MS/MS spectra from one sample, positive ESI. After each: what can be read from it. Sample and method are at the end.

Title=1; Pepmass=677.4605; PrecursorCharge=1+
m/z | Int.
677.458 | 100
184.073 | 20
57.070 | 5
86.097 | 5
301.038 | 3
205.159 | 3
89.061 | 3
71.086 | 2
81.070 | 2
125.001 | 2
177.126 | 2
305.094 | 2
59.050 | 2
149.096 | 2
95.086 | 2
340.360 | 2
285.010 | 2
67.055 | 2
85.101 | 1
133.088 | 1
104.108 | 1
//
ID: Fragments with one fitting formula: 149.096 C10H13O+, 104.108 C5H14NO+, 95.086 C7H11+, 89.061 C4H9O2+, 86.097 C5H12N+, 85.101 C6H13+, 81.070 C6H9+, 71.086 C5H11+, 67.055 C5H7+, 57.070 C4H9+. Commonly read as 89.061 (polyethylene glycol unit), though other structures fit.

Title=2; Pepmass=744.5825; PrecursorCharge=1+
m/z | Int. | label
71.086 | 100 | C5H11+
57.071 | 72 | C4H9+
59.050 | 67 | C3H7O+
117.091 | 12 | C6H13O2+
57.034 | 8 | C3H5O+
89.060 | 7 | C4H9O2+
69.070 | 5 | C5H9+
97.102 | 5 | C7H13+
113.133 | 4 | C8H17+
133.086 | 4 | C6H13O3+
83.086 | 3 | 
55.055 | 3 | 
101.097 | 2 | 
72.089 | 2 | 
//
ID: Best ion formula, uncertain: C38H82NO12+.

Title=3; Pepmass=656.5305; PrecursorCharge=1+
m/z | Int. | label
71.086 | 100 | C5H11+
59.050 | 78 | C3H7O+
57.070 | 71 | C4H9+
117.091 | 15 | C6H13O2+
57.034 | 8 | C3H5O+
113.133 | 4 | C8H17+
69.070 | 4 | C5H9+
97.102 | 4 | 
83.086 | 3 | 
101.097 | 3 | 
72.089 | 3 | 
55.055 | 2 | 
115.076 | 2 | 
//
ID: C34H74NO10+; most likely C34H70O10 as [M+NH4]+. No structure assigned. Class: Organooxygen compounds.

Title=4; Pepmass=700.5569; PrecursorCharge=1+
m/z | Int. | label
71.086 | 100 | C5H11+
57.070 | 75 | C4H9+
59.050 | 71 | C3H7O+
117.091 | 13 | C6H13O2+
57.034 | 7 | C3H5O+
89.061 | 6 | C4H9O2+
113.133 | 5 | C8H17+
69.070 | 4 | C5H9+
97.102 | 4 | C7H13+
55.055 | 3 | 
83.086 | 3 | 
72.089 | 2 | 
//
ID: C36H78NO11+; most likely C36H74O11 as [M+NH4]+. No structure assigned.

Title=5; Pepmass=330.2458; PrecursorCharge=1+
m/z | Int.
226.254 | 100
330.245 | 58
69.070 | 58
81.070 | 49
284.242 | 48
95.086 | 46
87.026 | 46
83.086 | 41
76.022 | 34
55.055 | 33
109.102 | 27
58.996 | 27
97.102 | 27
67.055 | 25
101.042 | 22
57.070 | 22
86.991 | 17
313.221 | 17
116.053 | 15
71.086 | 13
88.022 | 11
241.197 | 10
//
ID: Candidate ion formulas, none certain: C18H36NO2S+, score 0.63. If right, neutral C18H35NO2S, [M+H]+. Under C18H36NO2S+: main product ions: 313.221 C18H33O2S+, 284.242 C17H34NS+, 226.254 C15H32N+, 116.053 C5H10NS+, 109.102 C8H13+, 101.042 C5H9S+, 97.102 C7H13+, 95.086 C7H11+, 88.022 C3H6NS+, 87.026 C4H7S+, 86.991 C3H3OS+, 83.086 C6H11+, 81.070 C6H9+, 76.022 C2H6NS+, 71.086 C5H11+, 69.070 C5H9+, 67.055 C5H7+, 58.996 C2H3S+, 57.070 C4H9+, 55.055 C4H7+. Precursor loses NH3 to 313.221, CH2O2 to 284.242.

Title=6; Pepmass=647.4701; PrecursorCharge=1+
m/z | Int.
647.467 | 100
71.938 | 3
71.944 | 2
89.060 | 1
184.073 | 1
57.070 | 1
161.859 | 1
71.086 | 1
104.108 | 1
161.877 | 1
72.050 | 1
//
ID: Fragments with one fitting formula: 104.108 C5H14NO+, 89.060 C4H9O2+, 71.086 C5H11+, 57.070 C4H9+. Commonly read as 104.108 (choline), 89.060 (polyethylene glycol unit), though other structures fit.

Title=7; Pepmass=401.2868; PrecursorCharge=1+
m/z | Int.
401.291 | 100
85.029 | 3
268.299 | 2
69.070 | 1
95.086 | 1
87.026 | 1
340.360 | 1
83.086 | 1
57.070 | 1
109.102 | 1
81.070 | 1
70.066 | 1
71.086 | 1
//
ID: Fragments with one fitting formula: 109.102 C8H13+, 95.086 C7H11+, 85.029 C4H5O2+, 83.086 C6H11+, 81.070 C6H9+, 71.086 C5H11+, 70.066 C4H8N+, 69.070 C5H9+, 57.070 C4H9+. Commonly read as 70.066 (proline immonium), though other structures fit.

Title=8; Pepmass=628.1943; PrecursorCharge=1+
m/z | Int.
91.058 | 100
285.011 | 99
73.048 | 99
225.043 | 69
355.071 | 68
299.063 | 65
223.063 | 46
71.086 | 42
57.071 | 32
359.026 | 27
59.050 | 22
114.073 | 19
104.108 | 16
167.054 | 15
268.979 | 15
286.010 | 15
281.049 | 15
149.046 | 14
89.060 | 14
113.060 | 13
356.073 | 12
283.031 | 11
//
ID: Fragments with one fitting formula: 113.060 C6H9O2+, 104.108 C5H14NO+, 89.060 C4H9O2+, 71.086 C5H11+, 59.050 C3H7O+, 57.071 C4H9+. Commonly read as 104.108 (choline), though other structures fit.

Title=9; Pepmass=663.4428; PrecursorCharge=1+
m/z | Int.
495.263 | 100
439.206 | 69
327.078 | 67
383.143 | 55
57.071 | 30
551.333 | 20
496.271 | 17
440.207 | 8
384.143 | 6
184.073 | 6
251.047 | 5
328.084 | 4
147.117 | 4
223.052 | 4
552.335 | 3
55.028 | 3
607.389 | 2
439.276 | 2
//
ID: Best ion formula, uncertain: C33H68KO10+. Another ion of the same compound would help confirm this.

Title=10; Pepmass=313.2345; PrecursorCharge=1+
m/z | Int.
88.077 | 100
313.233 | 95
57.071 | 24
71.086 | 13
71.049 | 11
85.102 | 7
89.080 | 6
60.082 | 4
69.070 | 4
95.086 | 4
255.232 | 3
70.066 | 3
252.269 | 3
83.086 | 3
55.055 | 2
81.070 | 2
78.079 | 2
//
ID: Fragments with one fitting formula: 88.077 C4H10NO+, 85.102 C6H13+, 71.086 C5H11+, 71.049 C4H7O+, 57.071 C4H9+.

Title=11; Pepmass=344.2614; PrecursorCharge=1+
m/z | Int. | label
240.267 | 100 | 
344.263 | 67 | C19H38NO2S+ (precursor)
69.070 | 55 | C5H9+
83.086 | 54 | C6H11+
95.086 | 54 | C7H11+
298.255 | 53 | 
87.027 | 51 | C4H7S+
81.071 | 51 | C6H9+
76.022 | 36 | C2H6NS+
55.055 | 36 | C4H7+
67.055 | 33 | C5H7+
284.268 | 32 | 
97.101 | 30 | C7H13+
101.042 | 28 | C5H9S+
58.996 | 26 | C2H3S+
57.071 | 26 | C4H9+
109.102 | 25 | C8H13+
116.053 | 18 | C5H10NS+
86.991 | 18 | C3H3OS+
71.086 | 15 | C5H11+
327.237 | 14 | C19H35O2S+ (NH3 lost)
255.215 | 13 | C16H31S+ (C3H7NO2 lost)
//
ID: C19H38NO2S+; most likely C19H37NO2S as [M+H]+. No structure assigned.
Structure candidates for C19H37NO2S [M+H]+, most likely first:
CCCCCCCCCCCCCCCC1NC(C(=O)O)CS1 (in silico) 0.21
other 0.79

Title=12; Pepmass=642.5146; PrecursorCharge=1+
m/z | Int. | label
71.086 | 100 | C5H11+
57.070 | 71 | C4H9+
59.050 | 69 | C3H7O+
117.091 | 11 | C6H13O2+
57.034 | 7 | C3H5O+
89.060 | 6 | C4H9O2+
97.102 | 5 | C7H13+
69.070 | 5 | C5H9+
113.133 | 4 | 
83.086 | 3 | 
55.055 | 2 | 
72.089 | 2 | 
101.097 | 2 | 
//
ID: C33H72NO10+; most likely C33H68O10 as [M+NH4]+. No structure assigned.
Structure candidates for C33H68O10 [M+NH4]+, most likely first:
CCCCCCCCOCC(C)OCC(C)OCC(C)OCC(C)OCC(C)OCC(C)OCC(C)OCCOCCO (in silico) 0.15
other 0.85

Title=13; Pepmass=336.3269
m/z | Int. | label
89.060 | 100 | 
57.070 | 50 | C4H9+
95.086 | 49 | C7H11+
81.070 | 47 | C6H9+
71.086 | 44 | C5H11+
69.070 | 41 | C5H9+
83.086 | 38 | C6H11+
85.101 | 32 | C6H13+
109.102 | 29 | C8H13+
97.102 | 26 | C7H13+
67.055 | 22 | C5H7+
55.055 | 22 | C4H7+
133.086 | 17 | 
90.063 | 17 | 
319.302 | 16 | C22H39O+ (NH3 lost)
336.328 | 16 | C22H42NO+ (precursor)
121.101 | 14 | C9H13+
123.117 | 13 | C9H15+
114.091 | 9 | C6H12NO+
72.089 | 9 | 
135.116 | 9 | C10H15+
133.101 | 9 | C10H13+
//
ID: Best ion formula, uncertain: C22H42NO+. A better scan would help confirm this.

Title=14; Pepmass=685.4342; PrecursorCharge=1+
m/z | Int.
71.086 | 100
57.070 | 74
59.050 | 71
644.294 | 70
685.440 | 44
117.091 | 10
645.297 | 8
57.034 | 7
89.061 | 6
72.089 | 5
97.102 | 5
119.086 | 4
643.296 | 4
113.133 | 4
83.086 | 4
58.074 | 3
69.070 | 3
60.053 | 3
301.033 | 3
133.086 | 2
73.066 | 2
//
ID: Candidate ion formulas, none certain: C33H65O14+, score 0.19. Fragments with one fitting formula: 117.091 C6H13O2+, 97.102 C7H13+, 89.061 C4H9O2+, 71.086 C5H11+, 59.050 C3H7O+, 57.070 C4H9+, 57.034 C3H5O+.

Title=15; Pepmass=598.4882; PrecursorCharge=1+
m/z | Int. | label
71.086 | 100 | C5H11+
59.050 | 78 | C3H7O+
57.070 | 75 | C4H9+
117.091 | 15 | C6H13O2+
57.034 | 7 | C3H5O+
113.133 | 5 | C8H17+
97.102 | 4 | 
69.070 | 4 | 
83.086 | 3 | 
114.067 | 2 | 
//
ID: C31H68NO9+; most likely C31H64O9 as [M+NH4]+. No structure assigned.

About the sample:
Study organism: Rattus norvegicus
Acquired on: Thermo Q Exactive HF-X Orbitrap
Method: positive ion mode, reversed phase HSS T3
Run details: chromatography: Reversed phase; ACQUITY UPLC HSS T3 (100 x 2.1mm,1.8um); material: Rat H9C2 cell line
Dataset: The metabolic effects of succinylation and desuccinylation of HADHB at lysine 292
